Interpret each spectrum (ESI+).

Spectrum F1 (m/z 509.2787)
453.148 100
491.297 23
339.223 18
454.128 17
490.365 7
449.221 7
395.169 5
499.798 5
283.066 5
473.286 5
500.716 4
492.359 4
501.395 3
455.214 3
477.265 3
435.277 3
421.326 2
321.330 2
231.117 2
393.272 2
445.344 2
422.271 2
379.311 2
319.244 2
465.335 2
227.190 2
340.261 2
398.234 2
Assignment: The ion is C29H43NaO4P+. Another ion of the same compound would help confirm this. Retention time: 5.3 min.

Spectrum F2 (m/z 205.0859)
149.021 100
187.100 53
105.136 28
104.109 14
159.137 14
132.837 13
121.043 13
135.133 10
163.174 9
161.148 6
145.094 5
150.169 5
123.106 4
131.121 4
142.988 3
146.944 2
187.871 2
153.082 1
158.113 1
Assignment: The ion is C12H13O3+. This scan alone may not settle the call. Some main peaks are unassigned, so the spectrum may be mixed. Retention time: 4.8 min.

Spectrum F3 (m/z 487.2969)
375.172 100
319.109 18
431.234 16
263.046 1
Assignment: [M+H]+ of C29H43O4P; best candidate, uncertain: CC(C)(C)c1cc2c(c(C(C)(C)C)c1)OP(=O)(O)Oc1c(cc(C(C)(C)C)cc1C(C)(C)C)C2. Class: Organic phosphoric acids and derivatives. (p = 0.54). Retention time: 5.0 min.
Structure candidates for C29H43O4P [M+H]+, most likely first: 54% CC(C)(C)c1cc2c(c(C(C)(C)C)c1)OP(=O)(O)Oc1c(cc(C(C)(C)C)cc1C(C)(C)C)C2; 4% CC(C)(C)c1ccc2c(C(C)(C)C)c1Cc1c(C(C)(C)C)ccc(c1C(C)(C)C)OP(=O)(O)O2; 4% COP1(=O)Oc2c(cc(C(C)(C)C)cc2C(C)(C)C)-c2cc(C(C)(C)C)cc(C(C)(C)C)c2O1; 4% CC(C)(C)c1cc2c(c(C(C)(C)C)c1)Cc1c(cc(C(C)(C)C)cc1C(C)(C)C)OP(=O)(O)O2; 34% other
Peaks: 319.109 C17H20O4P+ (C12H24 lost); 375.172 C21H28O4P+ (C8H16 lost); 431.234 C25H36O4P+ (C4H8 lost)

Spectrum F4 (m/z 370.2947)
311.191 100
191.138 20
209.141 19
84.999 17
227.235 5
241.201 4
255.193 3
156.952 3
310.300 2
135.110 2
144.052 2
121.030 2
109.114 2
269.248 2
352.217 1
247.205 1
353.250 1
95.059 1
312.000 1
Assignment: Ion formula probably C21H40NO4+. This scan alone may not settle the call. Some main peaks are unassigned, so the spectrum may be mixed. Retention time: 5.1 min.

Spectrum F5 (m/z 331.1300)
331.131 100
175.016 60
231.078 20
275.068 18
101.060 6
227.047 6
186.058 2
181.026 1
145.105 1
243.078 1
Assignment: Ion formula probably C15H24O6P+. (p = 0.50). Retention time: 4.4 min.
Structure candidates for C15H23O6P [M+H]+, most likely first: 15% CCCCOP(=O)(OCC1(CO)COC1)Oc1ccccc1 (in silico); 85% other
Peaks: 101.060 C5H9O2+; 175.016 C6H8O4P+ (C9H16O2 lost); 227.047 C10H12O4P+ (C5H12O2 lost); 231.078 C10H16O4P+ (C5H8O2 lost); 275.068 C11H16O6P+ (C4H8 lost); 331.131 precursor

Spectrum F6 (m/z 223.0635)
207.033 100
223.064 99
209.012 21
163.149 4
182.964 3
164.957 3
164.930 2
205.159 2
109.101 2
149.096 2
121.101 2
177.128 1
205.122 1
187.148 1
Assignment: Likely siloxane background ion. (p = 0.95). Retention time: 5.3 min.

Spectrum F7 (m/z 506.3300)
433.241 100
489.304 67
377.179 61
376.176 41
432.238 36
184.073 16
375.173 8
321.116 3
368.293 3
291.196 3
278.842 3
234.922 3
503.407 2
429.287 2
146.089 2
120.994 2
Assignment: Mass differences fit NH3 to 489.304. Candidate ion formulas, none certain: C29H48NO4S+, score 0.19. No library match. Retention time: 6.0 min.

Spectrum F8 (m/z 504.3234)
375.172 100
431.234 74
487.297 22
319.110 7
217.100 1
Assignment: Ion formula probably C29H47NO4P+. (p = 0.59). Retention time: 5.4 min.
Structure candidates for C29H43O4P [M+NH4]+, most likely first: 47% CC(C)(C)c1cc2c(c(C(C)(C)C)c1)OP(=O)(O)Oc1c(cc(C(C)(C)C)cc1C(C)(C)C)C2; 53% other
Peaks: 319.110 C17H20O4P+ (C12H27N lost); 375.172 C21H28O4P+ (C8H19N lost); 431.234 C25H36O4P+ (C4H11N lost); 487.297 C29H44O4P+ (NH3 lost)

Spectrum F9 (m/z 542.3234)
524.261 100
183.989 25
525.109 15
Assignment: The ion is C28H49NO7P+. This scan alone may not settle the call. Some main peaks are unassigned, so the spectrum may be mixed. Retention time: 6.0 min.

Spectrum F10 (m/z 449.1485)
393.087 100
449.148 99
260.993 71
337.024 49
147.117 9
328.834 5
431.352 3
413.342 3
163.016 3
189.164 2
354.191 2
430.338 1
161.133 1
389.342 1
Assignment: Mass differences fit C4H8 to 393.087. Fragments with one fitting formula: 147.117 C11H15+. Candidate ion formulas, none certain: C19H31O8P2+, score 0.32; C24H27NaO5P+, score 0.13. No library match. Retention time: 4.9 min.

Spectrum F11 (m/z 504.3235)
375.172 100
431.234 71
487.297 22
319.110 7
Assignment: Ion formula probably C29H47NO4P+. (p = 0.59). Retention time: 5.0 min.
Structure candidates for C29H43O4P [M+NH4]+, most likely first: 47% CC(C)(C)c1cc2c(c(C(C)(C)C)c1)OP(=O)(O)Oc1c(cc(C(C)(C)C)cc1C(C)(C)C)C2; 53% other
Peaks: 319.110 C17H20O4P+ (C12H27N lost); 375.172 C21H28O4P+ (C8H19N lost); 431.234 C25H36O4P+ (C4H11N lost); 487.297 C29H44O4P+ (NH3 lost)

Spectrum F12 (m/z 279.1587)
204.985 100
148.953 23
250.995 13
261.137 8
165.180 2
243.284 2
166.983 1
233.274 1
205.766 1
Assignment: The ion is C16H23O4+. This scan alone may not settle the call. Some main peaks are unassigned, so the spectrum may be mixed. Retention time: 4.5 min.

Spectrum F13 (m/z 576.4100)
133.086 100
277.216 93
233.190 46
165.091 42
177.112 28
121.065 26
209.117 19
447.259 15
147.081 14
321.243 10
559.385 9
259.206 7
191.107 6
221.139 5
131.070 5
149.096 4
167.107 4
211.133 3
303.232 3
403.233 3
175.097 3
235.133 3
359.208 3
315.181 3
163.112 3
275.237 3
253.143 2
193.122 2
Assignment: [M+NH4]+ of C30H54O9; best candidate, uncertain: Anapoe-X-114, CC(C)(C)CC(C)(C)c1ccc(OCCOCCOCCOCCOCCOCCOCCOCCO)cc1. Class: Benzene and substituted derivatives. (p = 0.61). Retention time: 5.8 min.
Structure candidates for C30H54O9 [M+NH4]+, most likely first: 61% Anapoe-X-114, CC(C)(C)CC(C)(C)c1ccc(OCCOCCOCCOCCOCCOCCOCCOCCO)cc1; 39% other
Peaks: 121.065 C8H9O+; 131.070 C6H11O3+; 133.086 C6H13O3+; 147.081 C10H11O+; 165.091 C10H13O2+; 177.112 C8H17O4+; 191.107 C12H15O2+; 209.117 C12H17O3+; 221.139 C10H21O5+; 233.190 C16H25O+; 259.206 C18H27O+; 277.216 C18H29O2+; 447.259 C22H39O9+ (C8H19N lost); 559.385 C30H55O9+ (NH3 lost)

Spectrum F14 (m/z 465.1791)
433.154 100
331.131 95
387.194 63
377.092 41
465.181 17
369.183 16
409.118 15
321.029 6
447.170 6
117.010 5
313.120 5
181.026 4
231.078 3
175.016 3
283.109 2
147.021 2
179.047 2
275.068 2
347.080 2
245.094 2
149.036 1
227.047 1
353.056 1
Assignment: Mass differences fit CH4O to 433.154, C4H8 to 409.118. Candidate ion formulas, none certain: C20H35O8P2+, score 0.65. Top candidate: [M+H]+ of C20H34O8P2. Under C20H35O8P2+: peaks explained: 447.170 C20H33O7P2+, 433.154 C19H31O7P2+, 409.118 C16H27O8P2+, 377.092 C15H23O7P2+, 369.183 C19H30O5P+, 321.029 C11H15O7P2+, 313.120 C15H22O5P+, 181.026 C5H10O5P+. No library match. Retention time: 4.5 min.

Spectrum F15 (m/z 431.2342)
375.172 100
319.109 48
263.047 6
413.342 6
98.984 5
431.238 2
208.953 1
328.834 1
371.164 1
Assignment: Mass differences fit C4H8 to 375.172. Candidate ion formulas, none certain: C25H36O4P+, score 0.20. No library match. Retention time: 5.5 min.

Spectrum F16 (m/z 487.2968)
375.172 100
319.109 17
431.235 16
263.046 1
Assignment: [M+H]+ of C29H43O4P; best candidate, uncertain: CC(C)(C)c1cc2c(c(C(C)(C)C)c1)OP(=O)(O)Oc1c(cc(C(C)(C)C)cc1C(C)(C)C)C2. Class: Organic phosphoric acids and derivatives. (p = 0.54). Retention time: 5.4 min.
Structure candidates for C29H43O4P [M+H]+, most likely first: 54% CC(C)(C)c1cc2c(c(C(C)(C)C)c1)OP(=O)(O)Oc1c(cc(C(C)(C)C)cc1C(C)(C)C)C2; 4% CC(C)(C)c1ccc2c(C(C)(C)C)c1Cc1c(C(C)(C)C)ccc(c1C(C)(C)C)OP(=O)(O)O2; 4% COP1(=O)Oc2c(cc(C(C)(C)C)cc2C(C)(C)C)-c2cc(C(C)(C)C)cc(C(C)(C)C)c2O1; 4% CC(C)(C)c1cc2c(c(C(C)(C)C)c1)Cc1c(cc(C(C)(C)C)cc1C(C)(C)C)OP(=O)(O)O2; 34% other
Peaks: 319.109 C17H20O4P+ (C12H24 lost); 375.172 C21H28O4P+ (C8H16 lost); 431.235 C25H36O4P+ (C4H8 lost)

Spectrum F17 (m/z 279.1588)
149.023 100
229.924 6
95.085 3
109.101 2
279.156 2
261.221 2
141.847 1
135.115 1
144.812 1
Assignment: [M+H]+ of C16H22O4; a weak lead is Dibutyl phthalate, CCCCOC(=O)c1ccccc1C(=O)OCCCC or something close to it. Class: Benzene and substituted derivatives. (p = 0.52). Retention time: 5.6 min.
Structure candidates for C16H22O4 [M+H]+, most likely first: 52% Dibutyl phthalate, CCCCOC(=O)c1ccccc1C(=O)OCCCC; 7% Diisobutyl phthalate, CC(C)COC(=O)c1ccccc1C(=O)OCC(C)C; 5% MEHP, CCCCC(CC)COC(=O)c1ccccc1C(=O)O; 36% other
Peaks: 149.023 C8H5O3+ (C8H18O lost)

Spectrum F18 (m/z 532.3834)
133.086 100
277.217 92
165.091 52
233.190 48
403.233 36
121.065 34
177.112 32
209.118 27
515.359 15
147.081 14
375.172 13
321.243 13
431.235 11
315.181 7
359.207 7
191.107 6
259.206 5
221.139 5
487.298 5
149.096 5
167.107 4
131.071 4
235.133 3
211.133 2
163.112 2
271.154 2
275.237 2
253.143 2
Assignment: Likely CC(C)(C)CC(C)(C)c1ccc(OCCOCCOCCOCCOCCOCCOCCO)cc1 (C28H50O8, [M+NH4]+). Class: Benzene and substituted derivatives. (p = 0.73). Retention time: 5.9 min.
Structure candidates for C28H50O8 [M+NH4]+, most likely first: 73% CC(C)(C)CC(C)(C)c1ccc(OCCOCCOCCOCCOCCOCCOCCO)cc1; 27% other
Peaks: 121.065 C8H9O+; 147.081 C10H11O+; 149.096 C10H13O+; 165.091 C10H13O2+; 191.107 C12H15O2+; 209.118 C12H17O3+; 233.190 C16H25O+ (*CCOc1ccc(C(C)(C)CC(C)(C)C)cc1); 259.206 C18H27O+; 277.217 C18H29O2+ (*CCOCCOc1ccc(C(C)(C)CC(C)(C)C)cc1); 315.181 C16H27O6+; 359.207 C18H31O7+ (C10H23NO lost); 403.233 C20H35O8+ (*c1ccc(OCCOCCOCCOCCOCCOCCOCCO)cc1); 515.359 C28H51O8+ (NH3 lost)

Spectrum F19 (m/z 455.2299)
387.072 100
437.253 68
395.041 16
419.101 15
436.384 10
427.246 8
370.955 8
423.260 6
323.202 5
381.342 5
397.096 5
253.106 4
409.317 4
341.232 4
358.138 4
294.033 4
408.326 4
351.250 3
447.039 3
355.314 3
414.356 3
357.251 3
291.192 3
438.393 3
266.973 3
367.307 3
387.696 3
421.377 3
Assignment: Ion formula probably C25H27N8O+. This scan alone may not settle the call. Some main peaks are unassigned, so the spectrum may be mixed. Retention time: 4.7 min.

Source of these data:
Organism or sample type: Homo sapiens
Instrument: LTQ Velos ETD
Method: LC-MS/MS lipidomics positive mode
Clinical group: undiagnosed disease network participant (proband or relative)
Material: blood plasma
Title: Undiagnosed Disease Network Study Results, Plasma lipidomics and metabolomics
